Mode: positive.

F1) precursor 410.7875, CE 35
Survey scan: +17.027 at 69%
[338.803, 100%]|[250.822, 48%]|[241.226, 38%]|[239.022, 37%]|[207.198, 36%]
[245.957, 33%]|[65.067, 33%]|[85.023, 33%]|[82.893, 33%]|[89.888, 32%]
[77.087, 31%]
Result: Likely inorganic or metal-containing ion. This scan alone may not settle the call. Estimated probability 0.78. Elutes at 6.7 min.

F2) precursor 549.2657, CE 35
[89.059, 100%] "C4H9O2+"|[133.085, 65%] "C6H13O3+"|[136.075, 44%] "C8H10NO+"|[177.111, 31%] "C8H17O4+"|[73.028, 19%] "C3H5O2+"
[87.044, 14%] "C4H7O2+"|[85.101, 13%] "C6H13+"|[221.138, 10%]|[223.107, 10%] "C11H15N2O3+"|[265.164, 8%]
[199.124, 8%]|[73.064, 6%] "C4H9O+"|[131.070, 6%] "C6H11O3+"|[124.080, 6%]|[309.190, 5%]
[90.063, 5%]|[475.219, 5%]|[442.241, 5%]|[430.944, 5%]|[99.929, 5%]
[229.119, 5%] "C11H13N6+"|[89.998, 4%]|[442.975, 4%]|[179.062, 4%]|[107.900, 4%]
[83.080, 4%]|[128.015, 4%]
Result: Ion formula probably C25H37N6O8+. Estimated probability 0.82. The spectrum may be mixed. Elutes at 6.7 min.

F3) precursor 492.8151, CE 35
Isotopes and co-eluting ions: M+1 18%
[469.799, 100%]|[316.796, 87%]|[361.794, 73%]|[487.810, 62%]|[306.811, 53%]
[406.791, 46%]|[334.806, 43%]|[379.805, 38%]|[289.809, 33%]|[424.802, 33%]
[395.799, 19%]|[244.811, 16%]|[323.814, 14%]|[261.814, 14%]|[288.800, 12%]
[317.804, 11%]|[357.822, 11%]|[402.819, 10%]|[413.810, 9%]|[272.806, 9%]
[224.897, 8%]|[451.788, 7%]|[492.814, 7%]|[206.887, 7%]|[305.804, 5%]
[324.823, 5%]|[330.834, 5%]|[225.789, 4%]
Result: Likely inorganic or metal-containing ion. Estimated probability 0.80. Elutes at 6.7 min.

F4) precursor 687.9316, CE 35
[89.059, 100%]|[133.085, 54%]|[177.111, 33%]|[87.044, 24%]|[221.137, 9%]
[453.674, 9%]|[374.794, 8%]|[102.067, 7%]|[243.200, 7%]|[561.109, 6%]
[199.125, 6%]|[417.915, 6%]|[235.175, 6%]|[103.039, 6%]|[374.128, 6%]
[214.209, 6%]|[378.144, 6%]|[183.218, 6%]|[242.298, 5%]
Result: No confident match or formula. The spectrum may be mixed. Elutes at 6.7 min.

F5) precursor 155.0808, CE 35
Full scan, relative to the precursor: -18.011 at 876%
[109.075, 100%] "C6H9N2+ (loss of CH2O2)"|[137.070, 95%] "C7H9N2O+ (loss of H2O)"|[155.081, 24%] "precursor"|[81.044, 10%] "C4H5N2+ (loss of C3H6O2)"|[73.076, 9%] "C3H9N2+ (loss of C4H2O2)"
[86.959, 8%]|[93.871, 8%]|[113.034, 7%] "C4H5N2O2+ (loss of C3H6)"|[91.977, 7%]
Result: [M+H]+ of C7H10N2O2; best candidate, uncertain: 3-(1H-imidazol-4-yl)-2-methylpropanoic acid, CC(Cc1c[nH]cn1)C(=O)O. Estimated probability 0.61. Elutes at 6.8 min.
Structure candidates for C7H10N2O2 [M+H]+, most likely first: 3-(1H-imidazol-4-yl)-2-methylpropanoic acid, CC(Cc1c[nH]cn1)C(=O)O: 0.61; 4-(1H-imidazol-5-yl)butanoic acid, O=C(O)CCCc1cnc[nH]1: 0.06; other: 0.33

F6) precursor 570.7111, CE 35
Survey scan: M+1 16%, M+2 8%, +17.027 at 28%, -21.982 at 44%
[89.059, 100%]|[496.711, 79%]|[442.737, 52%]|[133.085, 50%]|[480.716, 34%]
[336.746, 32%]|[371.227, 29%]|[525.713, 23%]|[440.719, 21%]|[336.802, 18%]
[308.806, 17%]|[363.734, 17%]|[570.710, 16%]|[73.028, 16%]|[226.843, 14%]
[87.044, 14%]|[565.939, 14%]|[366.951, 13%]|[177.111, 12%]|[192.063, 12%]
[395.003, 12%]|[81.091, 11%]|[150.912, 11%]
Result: Likely inorganic or metal-containing ion. This scan alone may not settle the call. Estimated probability 0.78. Elutes at 6.8 min.

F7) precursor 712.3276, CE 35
[136.076, 100%]|[89.060, 85%]|[532.243, 67%]|[133.086, 38%]|[177.113, 15%]
[447.225, 15%] "C27H31N2O4+"|[87.044, 13%] "C4H7O2+"|[221.139, 13%]|[475.218, 13%]|[667.316, 11%]
[117.091, 11%] "C6H13O2+"|[457.211, 9%] "C28H29N2O4+"|[85.101, 9%] "C6H13+"|[409.300, 9%]|[600.671, 8%]
[167.920, 8%]|[91.054, 7%] "C7H7+"
Result: Ion formula probably C34H46N7O10+. Estimated probability 0.51. The spectrum may be mixed. Elutes at 6.8 min.

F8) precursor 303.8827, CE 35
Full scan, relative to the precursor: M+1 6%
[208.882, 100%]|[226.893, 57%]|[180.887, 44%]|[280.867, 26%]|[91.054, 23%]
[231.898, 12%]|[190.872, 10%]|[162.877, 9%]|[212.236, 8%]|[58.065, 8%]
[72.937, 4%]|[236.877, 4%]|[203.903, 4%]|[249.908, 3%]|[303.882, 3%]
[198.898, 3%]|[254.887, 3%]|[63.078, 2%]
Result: Likely inorganic or metal-containing ion. Estimated probability 0.80. Elutes at 6.8 min.

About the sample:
Sample origin: Homo sapiens
Instrument: Obitrap ID-X Tribrid
Sample: decomposition stage: Skeletonised; time: 219 days post-mortem; clinical group: deceased body donor; method: HILIC, positive ESI, metabolomics; material: tibial bone
Dataset: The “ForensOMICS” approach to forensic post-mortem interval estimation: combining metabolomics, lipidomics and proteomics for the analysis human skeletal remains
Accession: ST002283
